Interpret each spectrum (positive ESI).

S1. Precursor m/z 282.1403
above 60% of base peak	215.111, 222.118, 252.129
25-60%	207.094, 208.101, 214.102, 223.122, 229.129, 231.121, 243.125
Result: Mass differences fit CH2O to 252.129, C2H4O2 to 222.118. No confident formula. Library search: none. Elutes at 696 s.

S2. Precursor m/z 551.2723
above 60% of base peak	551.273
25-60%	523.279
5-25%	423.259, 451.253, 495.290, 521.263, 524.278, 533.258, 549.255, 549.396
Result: Mass differences fit H2O to 533.258, CO to 523.279, CH2O to 521.263. No confident formula. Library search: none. Elutes at 697 s.

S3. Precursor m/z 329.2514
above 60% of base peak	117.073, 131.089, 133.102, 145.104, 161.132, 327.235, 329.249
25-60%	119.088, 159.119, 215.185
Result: Best ion formula, uncertain: C22H33O2+. This scan alone may not settle the call. Some main peaks are unassigned, so the spectrum may be mixed. Elutes at 700 s.

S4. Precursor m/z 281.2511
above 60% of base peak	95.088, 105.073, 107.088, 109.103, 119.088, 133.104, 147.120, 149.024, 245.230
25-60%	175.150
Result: Mass differences fit 2 H2O to 245.230. By mass alone: 109.103 C8H13+. No confident formula. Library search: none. Elutes at 713 s.

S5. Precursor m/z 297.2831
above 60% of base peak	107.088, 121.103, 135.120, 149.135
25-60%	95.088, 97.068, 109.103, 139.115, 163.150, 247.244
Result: By mass alone: 109.103 C8H13+. No confident formula. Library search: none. Elutes at 719 s.

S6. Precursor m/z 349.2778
above 60% of base peak	123.082 [C8H11O+], 179.145 [C12H19O+], 293.215 [C18H29O3+ loss of C4H8]
25-60%	151.115, 349.277 [C22H37O3+ (precursor)]
5-25%	109.065 [C7H9O+], 133.105, 159.122, 161.135, 193.157 [C13H21O+]
Result: Likely formula C22H36O3 ([M+H]+, ion C22H37O3+). This scan alone may not settle the call. Elutes at 721 s.
Ranked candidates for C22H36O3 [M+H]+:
  12,15-Epoxy-13,14-dimethyleicosa-10,12,14-trienoic acid, CCCCCc1oc(C=CCCCCCCCCC(=O)O)c(C)c1C: 0.45
  10-(4-octylfuran-3-yl)dec-8-enoic acid, CCCCCCCCc1cocc1CC=CCCCCCCC(=O)O: 0.04
  none of these: 0.51

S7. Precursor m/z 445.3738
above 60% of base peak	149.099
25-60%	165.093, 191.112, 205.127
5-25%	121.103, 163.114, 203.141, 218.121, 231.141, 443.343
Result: By mass alone: 121.103 C9H13+. No confident formula. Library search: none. Elutes at 730 s.

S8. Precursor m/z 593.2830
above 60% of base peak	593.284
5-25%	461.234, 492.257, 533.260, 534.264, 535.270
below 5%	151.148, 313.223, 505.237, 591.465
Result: Mass differences fit C2H4O2 to 533.260. No confident formula. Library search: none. Elutes at 738 s.

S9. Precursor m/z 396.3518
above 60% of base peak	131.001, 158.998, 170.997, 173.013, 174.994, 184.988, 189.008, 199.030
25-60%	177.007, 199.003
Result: Best ion formula, uncertain: C24H46NO3+. This scan alone may not settle the call. Some main peaks are unassigned, so the spectrum may be mixed. Elutes at 751 s.

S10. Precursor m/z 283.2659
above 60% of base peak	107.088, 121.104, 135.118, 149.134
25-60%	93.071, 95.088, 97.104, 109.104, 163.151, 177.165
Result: Ion formula C18H35O2+; adduct and structure open. This scan alone may not settle the call. Some main peaks are unassigned, so the spectrum may be mixed. Elutes at 753 s.

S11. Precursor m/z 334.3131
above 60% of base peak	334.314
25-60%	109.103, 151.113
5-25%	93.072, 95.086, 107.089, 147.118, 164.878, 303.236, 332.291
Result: Best ion formula, uncertain: C22H40NO+. This scan alone may not settle the call. Elutes at 759 s.

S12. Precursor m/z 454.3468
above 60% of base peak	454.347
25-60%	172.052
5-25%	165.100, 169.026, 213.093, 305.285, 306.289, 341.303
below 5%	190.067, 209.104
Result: No confident formula. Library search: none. Elutes at 765 s.

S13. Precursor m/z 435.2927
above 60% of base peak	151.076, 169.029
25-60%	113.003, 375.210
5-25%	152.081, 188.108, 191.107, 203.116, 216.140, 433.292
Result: No confident formula. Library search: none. Elutes at 772 s.

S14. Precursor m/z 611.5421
above 60% of base peak	115.089
25-60%	116.073, 335.224 [C20H31O4+], 351.303 [C21H39N2O2+], 369.314 [C21H41N2O3+], 611.540 [C36H71N2O5+ (precursor)]
5-25%	159.081 [C11H11O+], 337.245, 370.311, 388.321
Result: Likely formula C36H70N2O5 ([M+H]+, ion C36H71N2O5+). Likely class: Carboxylic acids and derivatives. This scan alone may not settle the call. Elutes at 774 s.
Ranked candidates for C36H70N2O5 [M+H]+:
  CCCCCCCCCCCCCC(CC(=O)NC(CCCN)C(=O)O)OC(=O)CCCCCCCCCCCC(C)C (in silico): 0.06
  NAOrn 15:0/16:0, CCCCCCCCCCCCCCC(=O)OC(CCCCCCCC)CCCCCCC(=O)NC(CCCN)C(=O)O: 0.06
  CCCCCCCCCCCCCCC(=O)OC(CCCCCCCCCCCCC)CC(=O)NC(CCCN)C(=O)O (in silico): 0.03
  none of these: 0.85

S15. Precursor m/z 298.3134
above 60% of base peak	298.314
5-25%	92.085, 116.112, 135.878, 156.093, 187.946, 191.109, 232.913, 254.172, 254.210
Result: Best ion formula, uncertain: C19H40NO+. This scan alone may not settle the call. Elutes at 775 s.

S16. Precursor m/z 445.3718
above 60% of base peak	165.093 [C10H13O2+]
5-25%	137.098 [C9H13O+], 164.086, 166.098, 177.093 [C11H13O2+], 191.107 [C12H15O2+], 203.107 [C13H15O2+], 205.124 [C13H17O2+], 231.140 [C15H19O2+], 428.369
Result: Best ion formula, uncertain: C29H49O3+. Likely class: Prenol lipids. Elutes at 793 s.
Ranked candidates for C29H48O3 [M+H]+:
  Cc1c(C)c2c(c(C)c1O)CC(=O)C(C)(CCCC(C)CCCC(C)CCCC(C)C)O2: 0.07
  Cc1c(C)c2c(c(C)c1O)CCC(C)(CCCC(C)CCCC(C)CCCC1(C)CO1)O2 (in silico): 0.06
  Cc1c(C)c2c(c(C)c1O)CCC(C)(CCCC(C)CCCC(C)CCCC(C)C=O)O2 (in silico): 0.05
  none of these: 0.82

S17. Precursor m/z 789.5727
above 60% of base peak	789.572 [C48H78NaO7+ (precursor)]
5-25%	397.275, 415.286
below 5%	138.056, 357.281 [C24H37O2+], 358.287, 398.279, 416.296, 433.293, 787.556
Result: Best ion formula, uncertain: C48H78NaO7+. This scan alone may not settle the call. Elutes at 795 s.
Ranked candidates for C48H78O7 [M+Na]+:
  CC(CCC(=O)O)C1CCC2C3C(O)CC4CC(OC(=O)CCC(C)C5CCC6C7CCC8CC(O)CCC8(C)C7CC(O)C56C)CCC4(C)C3CCC12C: 0.08
  CC(CCC(=O)OC1CCC2(C)C(CCC3C2CC(O)C2(C)C(C(C)CCC(=O)O)CCC32)C1)C1CCC2C3CCC4CC(O)CCC4(C)C3CC(O)C12C: 0.04
  CC(CCC(=O)OC1CCC2(C)C(C1)CC(O)C1C2CCC2(C)C(C(C)CCC(=O)O)CCC12)C1CCC2C3C(O)CC4CC(O)CCC4(C)C3CCC12C: 0.03
  none of these: 0.85

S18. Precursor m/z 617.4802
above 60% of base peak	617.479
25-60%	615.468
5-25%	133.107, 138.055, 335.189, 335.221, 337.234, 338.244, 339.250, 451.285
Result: Best ion formula, uncertain: C36H66NaO6+. This scan alone may not settle the call. Elutes at 798 s.

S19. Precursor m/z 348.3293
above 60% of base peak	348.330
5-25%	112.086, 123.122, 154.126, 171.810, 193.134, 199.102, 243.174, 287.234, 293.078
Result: Best ion formula, uncertain: C23H42NO+. This scan alone may not settle the call. Elutes at 802 s.

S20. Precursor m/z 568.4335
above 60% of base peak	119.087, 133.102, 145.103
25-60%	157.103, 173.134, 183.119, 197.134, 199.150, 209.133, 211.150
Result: No confident formula. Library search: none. Elutes at 808 s.

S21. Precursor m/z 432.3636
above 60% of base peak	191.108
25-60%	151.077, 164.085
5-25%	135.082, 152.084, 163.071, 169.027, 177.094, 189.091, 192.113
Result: Candidate ion formulas, none certain: C24H50NO5+ (score 0.15, explains 71%). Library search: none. Elutes at 813 s.

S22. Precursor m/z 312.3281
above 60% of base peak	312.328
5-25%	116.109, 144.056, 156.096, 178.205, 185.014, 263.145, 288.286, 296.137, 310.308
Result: Best ion formula, uncertain: C20H42NO+. This scan alone may not settle the call. Elutes at 815 s.

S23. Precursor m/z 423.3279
above 60% of base peak	165.093 [C10H13O2+]
5-25%	107.087 [C8H11+], 137.097 [C9H13O+], 149.095 [C10H13O+], 149.134 [C11H17+], 164.084, 166.097, 203.105 [C13H15O2+], 203.184, 205.123 [C13H17O2+]
Result: Best ion formula, uncertain: C29H43O2+. Likely class: Prenol lipids. Elutes at 829 s.
Ranked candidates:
  Vatiquinone, CC(C)=CCCC(C)=CCCC(C)=CCCC(C)(O)CCC1=C(C)C(=O)C(C)=C(C)C1=O as [M+H-H2O]+: 0.07
  CC(C=CC1C(C)CCCC1(C)C)=CC=CC1(C)CCc2c(C)c(O)c(C)c(C)c2O1 as [M+H]+: 0.06
  CC(C)=CCCC(C)=CCCC(C)=CC=CC1(C)CCc2c(C)c(O)c(C)c(C)c2O1 as [M+H]+ (in silico): 0.04
  none of these: 0.83

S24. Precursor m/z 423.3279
above 60% of base peak	165.092 [C10H13O2+]
25-60%	205.121 [C13H17O2+]
5-25%	109.103, 137.099, 147.118 [C11H15+], 164.085, 166.097, 191.108 [C12H15O2+], 203.106 [C13H15O2+], 203.181 [C15H23+]
Result: Best ion formula, uncertain: C29H43O2+. Elutes at 831 s.
Ranked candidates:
  Vatiquinone, CC(C)=CCCC(C)=CCCC(C)=CCCC(C)(O)CCC1=C(C)C(=O)C(C)=C(C)C1=O as [M+H-H2O]+: 0.07
  CC(C=CC1C(C)CCCC1(C)C)=CC=CC1(C)CCc2c(C)c(O)c(C)c(C)c2O1 as [M+H]+: 0.06
  CC(C)=CCCC(C)=CCCC(C)=CC=CC1(C)CCc2c(C)c(O)c(C)c(C)c2O1 as [M+H]+ (in silico): 0.04
  none of these: 0.83

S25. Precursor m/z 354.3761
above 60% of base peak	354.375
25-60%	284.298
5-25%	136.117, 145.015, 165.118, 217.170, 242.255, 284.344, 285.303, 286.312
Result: Ion formula C23H48NO+; adduct and structure open. This scan alone may not settle the call. Elutes at 832 s.

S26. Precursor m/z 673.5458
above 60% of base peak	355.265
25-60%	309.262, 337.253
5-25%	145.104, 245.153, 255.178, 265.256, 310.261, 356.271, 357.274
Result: Best ion formula, uncertain: C42H73O6+. This scan alone may not settle the call. Elutes at 835 s.

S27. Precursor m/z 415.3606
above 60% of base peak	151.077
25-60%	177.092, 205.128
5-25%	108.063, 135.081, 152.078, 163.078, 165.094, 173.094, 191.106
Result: Best ion formula, uncertain: C28H47O2+. This scan alone may not settle the call. Some main peaks are unassigned, so the spectrum may be mixed. Elutes at 839 s.

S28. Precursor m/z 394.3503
above 60% of base peak	394.350 [C28H44N+ (precursor)]
5-25%	134.098 [C9H12N+], 323.262
below 5%	135.102, 322.255 [C23H32N+ loss of C5H12], 324.267
Result: [M+H]+ of C28H43N; best candidate, uncertain: DODPA, CC(C)(C)CC(C)(C)c1ccc(Nc2ccc(C(C)(C)CC(C)(C)C)cc2)cc1. Likely class: Benzene and substituted derivatives. This scan alone may not settle the call. Elutes at 849 s.
Ranked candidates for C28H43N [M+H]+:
  DODPA, CC(C)(C)CC(C)(C)c1ccc(Nc2ccc(C(C)(C)CC(C)(C)C)cc2)cc1: 0.66
  CCCCCC(C)(C)c1ccc(Nc2ccc(C(C)(C)CCCCC)cc2)cc1: 0.11
  CCC(C)(C)C(C)(C)c1ccc(Nc2ccc(C(C)(C)C(C)(C)CC)cc2)cc1: 0.04
  none of these: 0.19

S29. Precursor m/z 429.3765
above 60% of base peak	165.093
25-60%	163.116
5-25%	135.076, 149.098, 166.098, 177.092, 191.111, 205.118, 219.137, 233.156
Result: Ion formula C29H49O2+; adduct and structure open. This scan alone may not settle the call. Elutes at 855 s.

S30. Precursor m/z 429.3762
above 60% of base peak	165.093 [C10H13O2+]
25-60%	205.125 [C13H17O2+]
5-25%	149.095 [C10H13O+], 163.114, 177.093 [C11H13O2+], 179.107 [C11H15O2+], 187.113 [C13H15O+], 191.108 [C12H15O2+], 219.140 [C14H19O2+], 429.374 [C29H49O2+ (precursor)]
Result: Ion formula C29H49O2+; adduct and structure open. This scan alone may not settle the call. Elutes at 857 s.

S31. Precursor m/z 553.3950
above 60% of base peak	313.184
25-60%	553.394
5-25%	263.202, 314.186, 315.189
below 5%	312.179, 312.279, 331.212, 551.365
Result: Best ion formula, uncertain: C35H53O5+. This scan alone may not settle the call. Some main peaks are unassigned, so the spectrum may be mixed. Elutes at 862 s.

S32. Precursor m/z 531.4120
above 60% of base peak	105.002 [C3H5O2S+]
25-60%	345.212 [C18H33O4S+]
5-25%	111.030 [C2H7O5+], 133.075, 160.077, 161.064 [C7H13O2S+], 177.019, 206.110, 273.180, 529.384
Result: Tentatively CCCCCCCCCCCCOC(=O)CCSCCC(=O)OCCCCCCC(O)CCCCC or a related isomer (C30H58O5S, [M+H]+). This scan alone may not settle the call. Elutes at 862 s.
Ranked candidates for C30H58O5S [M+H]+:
  Didodecyl 3,3'-sulphinylbispropionate, CCCCCCCCCCCCOC(=O)CC[S+]([O-])CCC(=O)OCCCCCCCCCCCC: 0.18
  CCCCCCCCCCCCOC(=O)CCSCCC(=O)OCCCCCCC(O)CCCCC: 0.12
  none of these: 0.70

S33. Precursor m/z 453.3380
above 60% of base peak	187.039 [C11H7O3+]
5-25%	188.041, 453.334 [C30H45O3+ (precursor)]
below 5%	205.051
Result: Best ion formula, uncertain: C30H45O3+. This scan alone may not settle the call. Elutes at 865 s.

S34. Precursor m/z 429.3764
above 60% of base peak	165.093 [C10H13O2+]
5-25%	137.098 [C9H13O+], 149.098 [C10H13O+], 163.113 [C11H15O+], 164.085, 166.096, 167.072, 177.093 [C11H13O2+], 191.108 [C12H15O2+], 205.124 [C13H17O2+]
Result: Ion formula C29H49O2+; adduct and structure open. Likely class: Prenol lipids. This scan alone may not settle the call. Elutes at 866 s.
Ranked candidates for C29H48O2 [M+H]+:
  C=C(C)CCCC(C)CCCC(C)CCCC1(C)CCc2c(C)c(O)c(C)c(C)c2O1: 0.30
  C=C(C)C(CCC(C)CCCC(C)C)CCC1(C)CCc2c(C)c(O)c(C)c(C)c2O1: 0.03
  none of these: 0.67

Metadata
Species: Homo sapiens
MS platform: maXis
Study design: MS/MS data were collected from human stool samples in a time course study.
Material: stool
Method: maXis instrument, MS/MS
Study: Human Stool Study from Human Stool
